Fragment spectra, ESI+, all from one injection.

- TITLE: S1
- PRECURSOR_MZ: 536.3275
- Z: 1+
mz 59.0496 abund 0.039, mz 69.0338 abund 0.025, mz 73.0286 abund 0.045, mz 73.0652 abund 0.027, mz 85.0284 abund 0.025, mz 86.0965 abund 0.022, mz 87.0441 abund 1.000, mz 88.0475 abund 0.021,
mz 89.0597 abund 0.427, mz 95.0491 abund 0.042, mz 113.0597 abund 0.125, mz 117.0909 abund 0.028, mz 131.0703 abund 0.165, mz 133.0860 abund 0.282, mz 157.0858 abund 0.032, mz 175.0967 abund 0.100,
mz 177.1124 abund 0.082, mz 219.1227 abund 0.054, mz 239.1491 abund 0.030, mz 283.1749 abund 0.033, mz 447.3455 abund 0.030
Likely formula C22H46O13 ([M+NH4]+, ion C22H50NO13+). Class: Organooxygen compounds. Confidence 0.84. Observed at 161 s.
Annotated peaks: 73.0286 = C3H5O2+; 87.0441 = C4H7O2+; 89.0597 = C4H9O2+; 95.0491 = C6H7O+; 113.0597 = C6H9O2+; 131.0703 = C6H11O3+; 175.0967 = C8H15O4+; 177.1124 = C8H17O4+; 219.1227 = C10H19O5+

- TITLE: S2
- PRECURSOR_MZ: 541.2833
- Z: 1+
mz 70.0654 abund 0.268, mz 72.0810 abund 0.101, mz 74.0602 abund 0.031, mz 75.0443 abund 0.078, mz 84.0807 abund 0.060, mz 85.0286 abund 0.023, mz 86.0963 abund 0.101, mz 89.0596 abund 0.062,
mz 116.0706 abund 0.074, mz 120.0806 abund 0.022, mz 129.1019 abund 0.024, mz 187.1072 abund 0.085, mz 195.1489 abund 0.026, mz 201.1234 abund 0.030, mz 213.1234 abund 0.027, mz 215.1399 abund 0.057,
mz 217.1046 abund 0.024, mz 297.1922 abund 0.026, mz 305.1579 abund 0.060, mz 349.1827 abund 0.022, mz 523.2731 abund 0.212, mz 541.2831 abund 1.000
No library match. Formula candidates: C29H41N4O4S+, score 0.32. Precursor loses H2O to 523.2731. Low-mass fragments fit 120.0806 C8H10N+, 116.0706 C5H10NO2+, 89.0596 C4H9O2+, 86.0963 C5H12N+, 85.0286 C4H5O2+, 84.0807 C5H10N+, 75.0443 C3H7O2+, 74.0602 C3H8NO+, 72.0810 C4H10N+, 70.0654 C4H8N+. Observed at 161 s.

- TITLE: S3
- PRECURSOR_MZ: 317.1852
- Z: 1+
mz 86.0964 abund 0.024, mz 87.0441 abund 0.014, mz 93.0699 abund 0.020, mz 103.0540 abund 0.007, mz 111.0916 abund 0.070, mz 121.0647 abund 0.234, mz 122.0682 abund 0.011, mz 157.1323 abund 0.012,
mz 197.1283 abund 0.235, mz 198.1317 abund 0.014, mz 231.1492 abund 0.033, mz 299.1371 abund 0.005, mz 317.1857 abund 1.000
Tentative composition C18H25N2O3+. Confidence 0.51. Observed at 162 s.
Annotated peaks: 86.0964 = C5H12N+; 87.0441 = C4H7O2+; 93.0699 = C7H9+; 111.0916 = C6H11N2+; 121.0647 = C8H9O+ loss of C10H16N2O2; 197.1283 = C10H17N2O2+ loss of C8H8O; 231.1492 = C14H19N2O+ loss of C4H6O2; 317.1857 = C18H25N2O3+ precursor

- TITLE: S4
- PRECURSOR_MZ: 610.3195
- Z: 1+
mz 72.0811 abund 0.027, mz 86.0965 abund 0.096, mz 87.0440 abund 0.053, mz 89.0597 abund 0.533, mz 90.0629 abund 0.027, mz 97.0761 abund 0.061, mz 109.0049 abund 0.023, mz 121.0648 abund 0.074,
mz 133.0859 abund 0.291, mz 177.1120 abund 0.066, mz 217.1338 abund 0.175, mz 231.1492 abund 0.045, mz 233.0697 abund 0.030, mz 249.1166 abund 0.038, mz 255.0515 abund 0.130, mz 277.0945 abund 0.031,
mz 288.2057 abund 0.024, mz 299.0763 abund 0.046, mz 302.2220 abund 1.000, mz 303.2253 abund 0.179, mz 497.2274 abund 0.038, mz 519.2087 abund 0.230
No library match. Formula: undetermined. Low-mass fragments fit 121.0648 C8H9O+, 97.0761 C5H9N2+, 89.0597 C4H9O2+, 87.0440 C4H7O2+, 86.0965 C5H12N+. Observed at 162 s.

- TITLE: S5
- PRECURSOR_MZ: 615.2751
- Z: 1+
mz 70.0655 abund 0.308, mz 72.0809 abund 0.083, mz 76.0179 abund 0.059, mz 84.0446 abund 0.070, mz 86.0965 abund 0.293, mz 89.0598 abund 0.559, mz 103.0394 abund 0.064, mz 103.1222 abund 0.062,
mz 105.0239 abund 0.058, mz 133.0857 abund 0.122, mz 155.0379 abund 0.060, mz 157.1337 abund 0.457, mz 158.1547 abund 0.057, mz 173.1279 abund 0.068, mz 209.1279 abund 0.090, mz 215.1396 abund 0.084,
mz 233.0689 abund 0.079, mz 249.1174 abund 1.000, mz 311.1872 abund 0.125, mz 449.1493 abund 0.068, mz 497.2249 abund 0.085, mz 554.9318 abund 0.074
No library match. Formula: undetermined. Low-mass fragments fit 158.1547 C9H20NO+, 157.1337 C8H17N2O+, 103.1222 C5H15N2+, 103.0394 C4H7O3+, 89.0598 C4H9O2+, 86.0965 C5H12N+, 84.0446 C4H6NO+, 72.0809 C4H10N+, 70.0655 C4H8N+. Observed at 163 s.

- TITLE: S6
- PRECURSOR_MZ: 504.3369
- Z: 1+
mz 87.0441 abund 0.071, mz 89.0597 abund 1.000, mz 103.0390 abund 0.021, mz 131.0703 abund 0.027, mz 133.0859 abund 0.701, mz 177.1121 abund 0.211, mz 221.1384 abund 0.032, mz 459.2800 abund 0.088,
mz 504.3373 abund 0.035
Tentatively CCOCCOCCOCCOCCOCCOCCOCCOCCOCCOCCO (C22H46O11, [M+NH4]+). Class: Organooxygen compounds. Confidence 0.64. Observed at 163 s.
Annotated peaks: 87.0441 = C4H7O2+; 89.0597 = C4H9O2+; 177.1121 = C8H17O4+; 459.2800 = C20H43O11+ loss of C2H7N; 504.3373 = C22H50NO11+ precursor
Structure candidates for C22H46O11 [M+NH4]+, most likely first: 64% CCOCCOCCOCCOCCOCCOCCOCCOCCOCCOCCO; 3% OCCOCCOCCOCCOCCCCOCCOCCOCCOCCOCCO; 33% other

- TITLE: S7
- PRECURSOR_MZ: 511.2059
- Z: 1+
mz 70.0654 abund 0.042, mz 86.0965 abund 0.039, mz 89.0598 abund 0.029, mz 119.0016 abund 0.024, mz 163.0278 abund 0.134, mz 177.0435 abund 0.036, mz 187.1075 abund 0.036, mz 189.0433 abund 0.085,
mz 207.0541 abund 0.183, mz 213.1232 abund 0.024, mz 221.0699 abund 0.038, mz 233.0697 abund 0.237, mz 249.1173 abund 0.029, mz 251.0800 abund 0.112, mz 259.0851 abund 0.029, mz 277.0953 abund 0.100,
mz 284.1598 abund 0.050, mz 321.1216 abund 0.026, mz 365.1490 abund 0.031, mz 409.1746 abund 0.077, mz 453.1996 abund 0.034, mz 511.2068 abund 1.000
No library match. Formula: undetermined. Precursor loses C6H10O4 to 365.1490. Low-mass fragments fit 89.0598 C4H9O2+, 86.0965 C5H12N+, 70.0654 C4H8N+. Observed at 164 s.

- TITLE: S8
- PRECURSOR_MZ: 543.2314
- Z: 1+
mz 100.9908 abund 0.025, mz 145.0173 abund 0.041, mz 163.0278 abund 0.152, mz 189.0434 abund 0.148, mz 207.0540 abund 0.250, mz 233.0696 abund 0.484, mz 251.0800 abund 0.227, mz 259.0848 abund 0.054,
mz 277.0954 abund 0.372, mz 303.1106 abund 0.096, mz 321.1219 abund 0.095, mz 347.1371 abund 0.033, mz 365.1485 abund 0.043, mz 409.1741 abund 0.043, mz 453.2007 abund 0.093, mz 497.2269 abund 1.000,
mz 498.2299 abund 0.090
Tentative composition C26H36N2NaO9+. Another ion of the same compound would help confirm this. Confidence 0.71. Observed at 164 s.
Annotated peaks: 233.0696 = C13H10N2NaO+; 251.0800 = C13H12N2NaO2+; 259.0848 = C15H12N2NaO+; 277.0954 = C15H14N2NaO2+; 303.1106 = C17H16N2NaO2+; 321.1219 = C17H18N2NaO3+; 365.1485 = C19H22N2NaO4+ loss of C7H14O5; 497.2269 = C25H34N2NaO7+ loss of CH2O2

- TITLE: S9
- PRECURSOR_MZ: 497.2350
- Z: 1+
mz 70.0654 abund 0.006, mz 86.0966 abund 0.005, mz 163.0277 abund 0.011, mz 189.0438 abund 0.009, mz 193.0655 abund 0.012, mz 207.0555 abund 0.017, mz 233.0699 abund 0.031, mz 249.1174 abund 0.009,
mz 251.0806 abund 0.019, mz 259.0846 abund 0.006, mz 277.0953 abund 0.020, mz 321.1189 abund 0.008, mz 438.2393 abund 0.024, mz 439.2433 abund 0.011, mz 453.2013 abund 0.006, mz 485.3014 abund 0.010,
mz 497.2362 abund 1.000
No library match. Formula: undetermined. Low-mass fragments fit 86.0966 C5H12N+, 70.0654 C4H8N+. Observed at 164 s.

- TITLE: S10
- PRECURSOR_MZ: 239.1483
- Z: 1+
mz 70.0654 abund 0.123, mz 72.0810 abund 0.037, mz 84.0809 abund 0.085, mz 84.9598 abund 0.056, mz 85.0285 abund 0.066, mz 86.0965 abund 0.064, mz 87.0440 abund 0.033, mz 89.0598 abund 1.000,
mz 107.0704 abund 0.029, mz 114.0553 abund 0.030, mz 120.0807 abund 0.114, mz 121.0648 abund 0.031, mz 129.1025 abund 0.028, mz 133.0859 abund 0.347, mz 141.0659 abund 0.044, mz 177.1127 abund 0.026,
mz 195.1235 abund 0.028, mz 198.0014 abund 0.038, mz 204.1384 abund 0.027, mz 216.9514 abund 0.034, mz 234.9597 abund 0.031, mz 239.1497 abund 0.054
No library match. Formula: undetermined. Low-mass fragments fit 120.0807 C8H10N+, 89.0598 C4H9O2+, 86.0965 C5H12N+, 84.0809 C5H10N+, 70.0654 C4H8N+. Observed at 167 s.

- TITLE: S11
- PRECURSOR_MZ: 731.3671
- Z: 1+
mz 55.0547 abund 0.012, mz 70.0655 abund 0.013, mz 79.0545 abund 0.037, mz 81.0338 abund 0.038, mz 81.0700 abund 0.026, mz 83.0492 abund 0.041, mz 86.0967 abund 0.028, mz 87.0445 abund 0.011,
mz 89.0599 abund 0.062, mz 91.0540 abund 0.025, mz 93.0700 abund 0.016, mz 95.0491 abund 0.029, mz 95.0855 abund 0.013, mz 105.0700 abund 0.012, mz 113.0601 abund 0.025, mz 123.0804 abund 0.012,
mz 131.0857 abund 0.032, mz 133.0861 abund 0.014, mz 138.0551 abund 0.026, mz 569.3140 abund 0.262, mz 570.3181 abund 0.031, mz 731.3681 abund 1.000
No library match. Formula: undetermined. Precursor loses C6H10O5 to 569.3140. Low-mass fragments fit 138.0551 C7H8NO2+, 131.0857 C10H11+, 113.0601 C6H9O2+, 95.0855 C7H11+, 95.0491 C6H7O+, 93.0700 C7H9+, 91.0540 C7H7+, 89.0599 C4H9O2+, 86.0967 C5H12N+, 83.0492 C5H7O+, 81.0700 C6H9+, 81.0338 C5H5O+, 79.0545 C6H7+. Observed at 167 s.

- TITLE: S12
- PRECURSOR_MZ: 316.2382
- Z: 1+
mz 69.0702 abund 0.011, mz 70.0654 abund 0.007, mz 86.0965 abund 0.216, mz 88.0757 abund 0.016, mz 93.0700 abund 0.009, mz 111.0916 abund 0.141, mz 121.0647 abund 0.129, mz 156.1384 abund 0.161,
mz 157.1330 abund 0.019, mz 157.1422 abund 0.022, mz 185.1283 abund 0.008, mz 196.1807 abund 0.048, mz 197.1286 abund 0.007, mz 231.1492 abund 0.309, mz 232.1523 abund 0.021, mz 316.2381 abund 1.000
Tentative composition C19H30N3O+. Confidence 0.87. Observed at 168 s.
Annotated peaks: 86.0965 = C5H12N+; 88.0757 = C4H10NO+; 111.0916 = C6H11N2+; 121.0647 = C8H9O+ loss of C11H21N3; 156.1384 = C9H18NO+ loss of C10H12N2; 157.1330 = C8H17N2O+ loss of C11H13N; 196.1807 = C11H22N3+ loss of C8H8O; 231.1492 = C14H19N2O+ loss of C5H11N; 316.2381 = C19H30N3O+ precursor

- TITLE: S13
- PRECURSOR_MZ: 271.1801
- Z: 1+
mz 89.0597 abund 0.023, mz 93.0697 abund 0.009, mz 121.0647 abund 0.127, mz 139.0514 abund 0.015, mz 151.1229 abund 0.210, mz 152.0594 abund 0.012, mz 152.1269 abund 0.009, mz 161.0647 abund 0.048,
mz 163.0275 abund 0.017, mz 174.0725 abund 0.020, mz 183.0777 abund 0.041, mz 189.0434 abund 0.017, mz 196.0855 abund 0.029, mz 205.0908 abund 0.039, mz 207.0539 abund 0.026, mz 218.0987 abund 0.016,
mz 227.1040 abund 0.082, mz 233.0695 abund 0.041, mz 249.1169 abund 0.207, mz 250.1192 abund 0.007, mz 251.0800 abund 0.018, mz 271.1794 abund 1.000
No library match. Formula: undetermined. Low-mass fragments fit 151.1229 C9H15N2+, 121.0647 C8H9O+. Observed at 168 s.

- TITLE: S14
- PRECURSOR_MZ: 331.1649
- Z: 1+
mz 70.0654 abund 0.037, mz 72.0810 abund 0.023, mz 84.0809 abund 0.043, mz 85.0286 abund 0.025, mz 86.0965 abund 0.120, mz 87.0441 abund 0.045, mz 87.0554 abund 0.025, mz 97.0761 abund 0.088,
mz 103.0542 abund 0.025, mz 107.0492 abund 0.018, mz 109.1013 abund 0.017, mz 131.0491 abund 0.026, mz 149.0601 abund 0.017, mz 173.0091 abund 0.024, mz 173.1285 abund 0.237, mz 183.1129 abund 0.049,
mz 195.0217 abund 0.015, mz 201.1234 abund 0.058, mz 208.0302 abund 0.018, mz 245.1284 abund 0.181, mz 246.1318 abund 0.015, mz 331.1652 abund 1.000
Likely formula C18H22N2O4 ([M+H]+, ion C18H23N2O4+). This scan alone may not settle the call. Confidence 0.90. Observed at 169 s.
Annotated peaks: 70.0654 = C4H8N+; 72.0810 = C4H10N+; 84.0809 = C5H10N+; 85.0286 = C4H5O2+; 86.0965 = C5H12N+; 87.0441 = C4H7O2+; 87.0554 = C3H7N2O+; 97.0761 = C5H9N2+; 103.0542 = C8H7+; 107.0492 = C7H7O+; 109.1013 = C8H13+; 131.0491 = C9H7O+; 149.0601 = C9H9O2+ loss of C9H14N2O2; 173.1285 = C8H17N2O2+ loss of C10H6O2; 183.1129 = C9H15N2O2+ loss of C9H8O2; 201.1234 = C9H17N2O3+ loss of C9H6O; 245.1284 = C14H17N2O2+ loss of C4H6O2; 331.1652 = C18H23N2O4+ precursor

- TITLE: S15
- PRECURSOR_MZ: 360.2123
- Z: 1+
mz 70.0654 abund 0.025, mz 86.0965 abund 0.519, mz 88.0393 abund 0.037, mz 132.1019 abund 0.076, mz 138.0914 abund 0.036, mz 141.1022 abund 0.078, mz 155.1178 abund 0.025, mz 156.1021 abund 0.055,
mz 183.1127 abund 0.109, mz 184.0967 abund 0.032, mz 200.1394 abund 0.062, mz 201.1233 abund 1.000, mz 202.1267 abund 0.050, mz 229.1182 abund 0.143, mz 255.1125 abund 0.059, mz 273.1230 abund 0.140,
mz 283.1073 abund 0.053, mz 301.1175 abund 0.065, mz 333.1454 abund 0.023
[M+H]+ of C16H29N3O6; a weak lead is Asp-Leu-Ile, CCC(C)C(NC(=O)C(CC(C)C)NC(=O)C(N)CC(=O)O)C(=O)O or something close to it. Class: Polypeptides. Confidence 0.51. Observed at 169 s.
Annotated peaks: 86.0965 = C5H12N+; 132.1019 = C6H14NO2+; 141.1022 = C7H13N2O+; 156.1021 = C8H14NO2+; 183.1127 = C9H15N2O2+ loss of C7H15NO4; 200.1394 = C9H18N3O2+ loss of C7H12O4; 201.1233 = C9H17N2O3+ loss of C7H13NO3; 229.1182 = C10H17N2O4+ loss of C6H13NO2
Structure candidates for C16H29N3O6 [M+H]+, most likely first: 11% Asp-Ile-Ile, CCC(C)C(NC(=O)C(NC(=O)C(N)CC(=O)O)C(C)CC)C(=O)O; 8% Asp-Leu-Ile, CCC(C)C(NC(=O)C(CC(C)C)NC(=O)C(N)CC(=O)O)C(=O)O; 7% Asp-Leu-Leu, CC(C)CC(NC(=O)C(CC(C)C)NC(=O)C(N)CC(=O)O)C(=O)O; 7% Asp-Ile-Leu, CCC(C)C(NC(=O)C(N)CC(=O)O)C(=O)NC(CC(C)C)C(=O)O; 67% other

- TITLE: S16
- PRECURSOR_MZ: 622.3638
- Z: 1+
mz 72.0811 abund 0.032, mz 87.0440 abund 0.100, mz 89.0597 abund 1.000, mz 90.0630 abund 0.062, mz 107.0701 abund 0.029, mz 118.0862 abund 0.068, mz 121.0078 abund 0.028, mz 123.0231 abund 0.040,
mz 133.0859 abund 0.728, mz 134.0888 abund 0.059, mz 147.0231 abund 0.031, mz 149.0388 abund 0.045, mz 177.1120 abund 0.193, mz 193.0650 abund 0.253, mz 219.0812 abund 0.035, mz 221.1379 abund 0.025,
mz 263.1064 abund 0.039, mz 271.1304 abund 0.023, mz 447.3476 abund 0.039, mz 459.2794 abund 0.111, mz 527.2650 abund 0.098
Likely formula C26H52O15 ([M+NH4]+, ion C26H56NO15+). Confidence 0.83. Observed at 170 s.
Annotated peaks: 87.0440 = C4H7O2+; 89.0597 = C4H9O2+; 177.1120 = C8H17O4+; 193.0650 = C14H9O+; 459.2794 = C20H43O11+ loss of C6H13NO4
Structure candidates for C26H52O15 [M+NH4]+, most likely first: 8% CC1OC(OCCOCCOCCOCCOCCOCCOCCOCCOCCOCCO)C(O)C(O)C1O (in silico); 4% O=C(CO)OCCOCCOCCOCCOCCOCCOCCOCCOCCOCCOCCOCCO; 3% O=C(CCOCCOCCOCCOCCOCCOCCOCCOCCOCCOCCO)OCC(O)CO (in silico); 85% other

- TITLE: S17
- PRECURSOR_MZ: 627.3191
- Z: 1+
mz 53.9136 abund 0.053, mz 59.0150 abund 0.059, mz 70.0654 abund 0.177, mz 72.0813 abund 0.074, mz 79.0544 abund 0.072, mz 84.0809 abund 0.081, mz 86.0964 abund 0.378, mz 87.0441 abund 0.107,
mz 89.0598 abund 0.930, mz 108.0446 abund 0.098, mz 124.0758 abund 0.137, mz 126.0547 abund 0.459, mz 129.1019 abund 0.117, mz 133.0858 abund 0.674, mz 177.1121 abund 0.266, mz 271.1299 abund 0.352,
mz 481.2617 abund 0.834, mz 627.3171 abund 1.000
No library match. Formula: undetermined. Precursor loses C6H10O4 to 481.2617. Low-mass fragments fit 124.0758 C7H10NO+, 108.0446 C6H6NO+, 89.0598 C4H9O2+, 87.0441 C4H7O2+, 86.0964 C5H12N+, 84.0809 C5H10N+, 79.0544 C6H7+, 72.0813 C4H10N+, 70.0654 C4H8N+. Observed at 170 s.

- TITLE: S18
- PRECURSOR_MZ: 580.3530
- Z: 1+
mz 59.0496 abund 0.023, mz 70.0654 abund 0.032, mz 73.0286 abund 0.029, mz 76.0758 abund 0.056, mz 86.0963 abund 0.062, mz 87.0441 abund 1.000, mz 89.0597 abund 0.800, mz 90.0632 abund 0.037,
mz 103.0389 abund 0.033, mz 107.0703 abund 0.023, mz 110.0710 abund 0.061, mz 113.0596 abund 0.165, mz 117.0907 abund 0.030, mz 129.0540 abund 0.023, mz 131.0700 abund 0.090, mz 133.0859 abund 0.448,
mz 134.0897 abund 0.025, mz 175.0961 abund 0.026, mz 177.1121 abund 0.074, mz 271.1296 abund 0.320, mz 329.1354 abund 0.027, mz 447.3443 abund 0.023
Tentative composition C24H54NO14+. Class: Organooxygen compounds. Confidence 0.66. Observed at 170 s.
Annotated peaks: 87.0441 = C4H7O2+; 89.0597 = C4H9O2+; 113.0596 = C6H9O2+; 131.0700 = C6H11O3+; 177.1121 = C8H17O4+
Structure candidates for C24H50O14 [M+NH4]+, most likely first: 20% OCCOCCOCCOCCOCCOCCOCCOCCOCCOCCOCCOCCOO; 4% OCCOCCOCCOCCOCCOCCOOCCOCCOCCOCCOCCOCCO; 76% other

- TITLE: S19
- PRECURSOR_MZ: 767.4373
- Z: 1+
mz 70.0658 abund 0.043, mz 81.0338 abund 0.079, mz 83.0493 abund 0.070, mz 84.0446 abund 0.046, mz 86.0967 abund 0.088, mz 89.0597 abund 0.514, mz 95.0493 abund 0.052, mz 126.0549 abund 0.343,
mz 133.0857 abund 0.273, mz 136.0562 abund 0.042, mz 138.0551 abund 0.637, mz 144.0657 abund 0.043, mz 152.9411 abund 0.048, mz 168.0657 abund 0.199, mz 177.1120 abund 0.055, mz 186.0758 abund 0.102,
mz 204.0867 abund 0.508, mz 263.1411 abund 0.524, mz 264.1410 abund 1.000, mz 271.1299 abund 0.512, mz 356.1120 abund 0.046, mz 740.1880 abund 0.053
Tentative composition C32H67N2O18+. Another ion of the same compound would help confirm this. Confidence 0.88. Observed at 171 s.
Annotated peaks: 70.0658 = C4H8N+; 81.0338 = C5H5O+; 83.0493 = C5H7O+; 84.0446 = C4H6NO+; 86.0967 = C5H12N+; 89.0597 = C4H9O2+; 95.0493 = C6H7O+; 126.0549 = C6H8NO2+; 138.0551 = C7H8NO2+; 144.0657 = C6H10NO3+; 168.0657 = C8H10NO3+; 177.1120 = C8H17O4+; 186.0758 = C8H12NO4+; 204.0867 = C8H14NO5+; 271.1299 = C12H19N2O5+; 356.1120 = C19H18NO6+

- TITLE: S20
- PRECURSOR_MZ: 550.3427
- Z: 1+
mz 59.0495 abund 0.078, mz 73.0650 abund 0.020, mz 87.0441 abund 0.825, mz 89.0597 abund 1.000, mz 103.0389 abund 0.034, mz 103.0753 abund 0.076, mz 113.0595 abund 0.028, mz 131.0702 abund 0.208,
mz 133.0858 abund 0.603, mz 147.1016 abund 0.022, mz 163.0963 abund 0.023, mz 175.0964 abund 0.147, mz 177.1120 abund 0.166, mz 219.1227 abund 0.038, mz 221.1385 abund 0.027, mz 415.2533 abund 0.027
Likely formula C23H48O13 ([M+NH4]+, ion C23H52NO13+). Confidence 0.88. Observed at 174 s.
Annotated peaks: 59.0495 = C3H7O+; 87.0441 = C4H7O2+; 89.0597 = C4H9O2+; 103.0753 = C5H11O2+; 131.0702 = C6H11O3+; 175.0964 = C8H15O4+; 177.1120 = C8H17O4+

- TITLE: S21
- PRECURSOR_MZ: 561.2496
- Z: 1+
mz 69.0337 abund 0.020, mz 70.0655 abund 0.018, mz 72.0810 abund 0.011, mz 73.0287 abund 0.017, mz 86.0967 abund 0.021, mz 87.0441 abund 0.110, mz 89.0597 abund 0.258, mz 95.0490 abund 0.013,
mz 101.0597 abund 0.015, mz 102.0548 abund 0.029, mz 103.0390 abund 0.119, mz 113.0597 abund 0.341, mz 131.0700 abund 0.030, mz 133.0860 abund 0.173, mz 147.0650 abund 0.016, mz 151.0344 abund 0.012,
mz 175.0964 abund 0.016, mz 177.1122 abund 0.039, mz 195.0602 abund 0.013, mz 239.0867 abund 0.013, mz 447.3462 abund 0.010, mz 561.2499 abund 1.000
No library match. Formula candidates: C21H41N2O15+, score 0.62. Under C21H41N2O15+: fragment formulas: 177.1122 C8H17O4+, 175.0964 C8H15O4+, 147.0650 C6H11O4+, 131.0700 C6H11O3+, 113.0597 C6H9O2+, 103.0390 C4H7O3+, 102.0548 C4H8NO2+, 101.0597 C5H9O2+, 89.0597 C4H9O2+, 87.0441 C4H7O2+, 86.0967 C5H12N+, 73.0287 C3H5O2+, 70.0655 C4H8N+, 69.0337 C4H5O+. Observed at 174 s.

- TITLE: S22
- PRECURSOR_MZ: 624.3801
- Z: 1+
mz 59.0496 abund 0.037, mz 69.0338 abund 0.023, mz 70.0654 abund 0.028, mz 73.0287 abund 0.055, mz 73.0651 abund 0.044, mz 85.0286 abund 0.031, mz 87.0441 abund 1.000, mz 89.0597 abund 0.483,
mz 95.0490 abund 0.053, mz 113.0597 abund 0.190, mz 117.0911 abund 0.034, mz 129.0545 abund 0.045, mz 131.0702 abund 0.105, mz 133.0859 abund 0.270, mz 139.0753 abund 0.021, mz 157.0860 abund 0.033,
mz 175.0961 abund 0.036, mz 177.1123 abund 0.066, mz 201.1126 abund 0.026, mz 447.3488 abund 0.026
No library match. Formula: undetermined. Low-mass fragments fit 131.0702 C6H11O3+, 113.0597 C6H9O2+, 95.0490 C6H7O+, 89.0597 C4H9O2+, 87.0441 C4H7O2+, 73.0287 C3H5O2+. Observed at 175 s.

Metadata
Organism: Homo sapiens
Mass spectrometer: Q Exactive
Study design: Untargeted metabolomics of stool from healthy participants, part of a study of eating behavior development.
Method: C18 RP-UHPLC, Q Exactive, positive mode
Material: stool
Extract: ethanol-water (9:1)
Clinical group: healthy
Dataset: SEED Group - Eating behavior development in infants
Keywords: Metabolomics
